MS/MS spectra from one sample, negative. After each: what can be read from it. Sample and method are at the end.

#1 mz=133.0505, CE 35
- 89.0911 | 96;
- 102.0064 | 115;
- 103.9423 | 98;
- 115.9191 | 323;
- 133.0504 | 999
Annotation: Tentative composition C5H9O4-. The spectrum may be mixed. Eluted at 0.9 min.

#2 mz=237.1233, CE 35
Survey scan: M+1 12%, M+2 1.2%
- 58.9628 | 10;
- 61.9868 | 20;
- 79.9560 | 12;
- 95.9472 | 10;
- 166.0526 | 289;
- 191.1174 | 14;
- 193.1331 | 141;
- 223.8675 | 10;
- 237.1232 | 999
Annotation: Tentative composition C12H17N2O3-. A better scan would help confirm this. Eluted at 0.6 min.

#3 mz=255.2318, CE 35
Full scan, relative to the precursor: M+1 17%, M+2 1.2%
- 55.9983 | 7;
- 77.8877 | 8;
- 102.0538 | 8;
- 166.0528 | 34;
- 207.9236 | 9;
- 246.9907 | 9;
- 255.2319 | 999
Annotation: Tentative composition C16H31O2-. Eluted at 0.9 min.

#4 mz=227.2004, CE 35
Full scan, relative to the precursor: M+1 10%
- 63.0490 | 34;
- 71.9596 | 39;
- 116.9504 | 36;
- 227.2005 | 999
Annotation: Tentative composition C14H27O2-. Eluted at 0.8 min.

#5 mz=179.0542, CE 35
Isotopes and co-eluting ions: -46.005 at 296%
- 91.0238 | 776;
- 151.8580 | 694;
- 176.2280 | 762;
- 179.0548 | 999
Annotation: Tentative composition C6H11O6-. This ion alone may not settle the call. Much of the strong signal is not assigned to this ion. Eluted at 1.0 min.

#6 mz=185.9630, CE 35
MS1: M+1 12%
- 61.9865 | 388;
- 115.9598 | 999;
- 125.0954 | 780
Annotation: Likely inorganic or metal-containing ion. Estimated probability 0.80. Eluted at 0.4 min.

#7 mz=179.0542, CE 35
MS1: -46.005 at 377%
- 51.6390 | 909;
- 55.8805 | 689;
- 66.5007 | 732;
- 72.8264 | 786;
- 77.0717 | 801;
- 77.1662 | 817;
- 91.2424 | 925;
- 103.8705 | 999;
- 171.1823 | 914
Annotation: Tentative composition C6H11O6-. This ion alone may not settle the call. Much of the strong signal is not assigned to this ion. Eluted at 0.2 min.

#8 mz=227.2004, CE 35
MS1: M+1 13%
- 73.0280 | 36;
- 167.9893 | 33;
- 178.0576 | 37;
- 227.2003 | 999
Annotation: Tentative composition C14H27O2-. Eluted at 0.4 min.

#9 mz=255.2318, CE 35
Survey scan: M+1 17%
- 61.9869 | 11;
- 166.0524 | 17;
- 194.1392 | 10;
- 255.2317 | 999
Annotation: Composition C16H31O2-; not identified further. Eluted at 0.1 min.

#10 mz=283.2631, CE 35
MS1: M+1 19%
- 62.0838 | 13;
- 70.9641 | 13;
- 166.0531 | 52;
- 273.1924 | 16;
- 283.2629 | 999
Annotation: Composition C18H35O2-; not identified further. Eluted at 0.7 min.

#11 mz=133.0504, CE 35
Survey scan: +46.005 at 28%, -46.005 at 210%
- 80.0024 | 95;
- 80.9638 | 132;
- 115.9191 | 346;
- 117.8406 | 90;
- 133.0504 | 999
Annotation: Tentative composition C5H9O4-. Eluted at 0.5 min.

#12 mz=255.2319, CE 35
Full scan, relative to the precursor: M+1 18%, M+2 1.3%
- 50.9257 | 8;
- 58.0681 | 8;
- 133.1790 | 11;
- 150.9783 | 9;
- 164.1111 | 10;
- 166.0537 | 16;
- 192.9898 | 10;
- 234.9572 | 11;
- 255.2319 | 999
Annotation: Tentative composition C16H31O2-. Eluted at 0.5 min.

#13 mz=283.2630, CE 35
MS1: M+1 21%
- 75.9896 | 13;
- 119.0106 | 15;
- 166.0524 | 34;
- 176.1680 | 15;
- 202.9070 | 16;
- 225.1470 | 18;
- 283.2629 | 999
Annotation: Tentative composition C18H35O2-. Eluted at 0.3 min.

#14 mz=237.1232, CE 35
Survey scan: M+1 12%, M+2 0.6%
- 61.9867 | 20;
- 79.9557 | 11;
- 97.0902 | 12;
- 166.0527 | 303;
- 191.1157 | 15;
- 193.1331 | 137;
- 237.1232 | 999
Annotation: Tentative composition C12H17N2O3-. A better scan would help confirm this. Eluted at 0.2 min.

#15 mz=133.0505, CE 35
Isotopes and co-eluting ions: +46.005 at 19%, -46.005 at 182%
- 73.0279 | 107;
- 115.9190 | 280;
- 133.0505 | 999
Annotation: Tentative composition C5H9O4-. A better scan would help confirm this. Eluted at 0.1 min.

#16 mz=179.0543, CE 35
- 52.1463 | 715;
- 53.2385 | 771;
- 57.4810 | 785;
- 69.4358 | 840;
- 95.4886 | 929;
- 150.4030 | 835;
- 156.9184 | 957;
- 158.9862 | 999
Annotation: Tentative composition C6H11O6-. This ion alone may not settle the call. Much of the strong signal is not assigned to this ion. The spectrum may be mixed. Eluted at 0.6 min.

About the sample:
Organism: Mus musculus
MS platform: Thermo Q Exactive Orbitrap
Sample: material: maternal serum; health: diabetic pregnancy (hyperglycemic); time: embryonic day 18; treatment: 13C-glucose infusion of dam for 3 hours; genotype: Akita diabetic dam; chromatography: HILIC; SeQuant ZIC-HILIC (150 x 2.1mm,5um)
Project: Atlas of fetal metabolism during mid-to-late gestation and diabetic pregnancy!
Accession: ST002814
